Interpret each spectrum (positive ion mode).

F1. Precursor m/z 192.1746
86.0964/11 C5H12N+;91.0542/100 C7H7+ benzyl/tropylium;100.1121/29 C6H14N+ (C7H8 lost);104.9126/2;106.0696/2;137.9778/2;178.0534/2;192.1743/32 precursor
What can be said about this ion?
[M]+ of C13H22N, probably Benzyl-triethylammonium, CC[N+](CC)(CC)Cc1ccccc1. Class: Benzene and substituted derivatives. Confidence 0.74. tR 1.7 min.
Ranked candidates for C13H22N [M]+: Benzyl-triethylammonium, CC[N+](CC)(CC)Cc1ccccc1, p=0.74; something else, p=0.26

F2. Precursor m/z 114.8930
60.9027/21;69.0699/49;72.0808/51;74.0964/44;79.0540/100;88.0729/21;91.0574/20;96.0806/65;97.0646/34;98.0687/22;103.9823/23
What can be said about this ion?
No confident match or formula. tR 2.7 min.

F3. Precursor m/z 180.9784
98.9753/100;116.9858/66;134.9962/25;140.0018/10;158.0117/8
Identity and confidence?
Likely inorganic or metal-containing ion. Confidence 0.80. tR 1.3 min.

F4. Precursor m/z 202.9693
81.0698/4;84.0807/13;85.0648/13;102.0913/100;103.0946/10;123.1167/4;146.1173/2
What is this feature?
No annotation. tR 1.4 min.

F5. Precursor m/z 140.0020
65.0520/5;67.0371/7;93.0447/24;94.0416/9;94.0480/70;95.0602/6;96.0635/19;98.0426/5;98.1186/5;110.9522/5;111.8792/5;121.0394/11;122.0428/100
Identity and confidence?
Unknown. tR 1.5 min.

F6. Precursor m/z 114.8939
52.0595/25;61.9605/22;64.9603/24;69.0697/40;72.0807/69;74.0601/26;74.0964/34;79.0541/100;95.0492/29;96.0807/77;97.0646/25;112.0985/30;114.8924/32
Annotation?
Not annotated. tR 2.0 min.

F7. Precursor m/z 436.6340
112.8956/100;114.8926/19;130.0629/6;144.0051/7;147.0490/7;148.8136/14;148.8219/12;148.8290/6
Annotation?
Likely inorganic or metal-containing ion. Confidence 0.80. tR 2.7 min.

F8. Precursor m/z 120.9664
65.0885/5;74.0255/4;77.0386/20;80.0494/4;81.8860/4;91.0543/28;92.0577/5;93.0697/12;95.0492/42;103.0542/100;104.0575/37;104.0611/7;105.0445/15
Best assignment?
Not annotated. tR 1.9 min.

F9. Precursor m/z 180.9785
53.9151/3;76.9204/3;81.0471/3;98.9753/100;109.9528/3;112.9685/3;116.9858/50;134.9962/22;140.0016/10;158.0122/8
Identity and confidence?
Likely inorganic or metal-containing ion. Confidence 0.80. tR 2.7 min.

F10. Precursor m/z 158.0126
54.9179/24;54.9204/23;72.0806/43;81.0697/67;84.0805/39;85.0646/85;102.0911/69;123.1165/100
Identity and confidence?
Unassigned. tR 2.4 min.

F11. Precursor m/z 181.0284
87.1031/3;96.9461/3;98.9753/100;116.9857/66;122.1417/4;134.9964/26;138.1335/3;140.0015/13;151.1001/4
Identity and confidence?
Likely calcium adduct ion: CaC6H9N2O2+. Confidence 0.89. tR 2.3 min.

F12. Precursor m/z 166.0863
82.0645/4;92.0495/5 C6H6N+ (C3H6O2 lost);93.0696/4;103.0541/26 C8H7+ (CH5NO2 lost);110.0599/11 C6H8NO+ (C3H4O lost);120.0440/5 C7H6NO+ (C2H6O lost);120.0806/100 C8H10N+ (CH2O2 lost);122.0845/4;124.0866/11;133.0789/4
Annotation?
[M+H]+ of C9H11NO2; best candidate, uncertain: Phenylalanine, NC(Cc1ccccc1)C(=O)O. Class: Carboxylic acids and derivatives. Confidence 0.55. tR 1.5 min.
Ranked candidates for C9H11NO2 [M+H]+: Phenylalanine, NC(Cc1ccccc1)C(=O)O, p=0.55; something else, p=0.45

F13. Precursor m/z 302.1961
55.9693/5;59.9162/5;81.0698/10 C6H9+;94.9295/5;98.9776/6;102.0913/100 C5H12NO+;112.8956/14;120.9420/5;123.1165/22 C9H15+;160.9009/6;242.2255/5;258.0049/5;302.1955/41 precursor
Which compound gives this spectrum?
Best ion formula, uncertain: C15H28NO5+. A better scan would help confirm this. Confidence 0.83. tR 1.3 min.
Ranked candidates for C15H27NO5 [M+H]+: CC1(C)CC(OC(=O)CCC(=O)O)CC(C)(C)N1CCO, p=0.13; CCON1C(C)(C)CC(OC(=O)CCC(=O)O)CC1(C)C, p=0.05; something else, p=0.82

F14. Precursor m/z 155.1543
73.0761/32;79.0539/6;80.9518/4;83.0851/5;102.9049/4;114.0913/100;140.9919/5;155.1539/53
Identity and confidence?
The ion is C9H19N2+. A better scan would help confirm this. Some main peaks are unassigned, so the spectrum may be mixed. tR 1.7 min.

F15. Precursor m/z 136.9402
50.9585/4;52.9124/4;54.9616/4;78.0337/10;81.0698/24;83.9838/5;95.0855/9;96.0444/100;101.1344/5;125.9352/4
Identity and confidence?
No confident match or formula. tR 1.8 min.

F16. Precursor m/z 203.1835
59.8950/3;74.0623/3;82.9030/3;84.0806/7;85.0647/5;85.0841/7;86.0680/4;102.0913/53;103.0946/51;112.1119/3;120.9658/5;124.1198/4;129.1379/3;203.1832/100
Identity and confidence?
[M+H]+ of C11H23NO2, probably 4-Hydroxy-1-(2-hydroxyethyl)-2,2,6,6-tetramethylpiperidine, CC1(C)CC(O)CC(C)(C)N1CCO. Class: Piperidines. The selected precursor is its M+1 isotope peak. Confidence 0.73. tR 1.4 min.

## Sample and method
Instrument: Thermo Fusion
Method: positive ion mode
Material: metabolite standards
Run type: standard
Dataset: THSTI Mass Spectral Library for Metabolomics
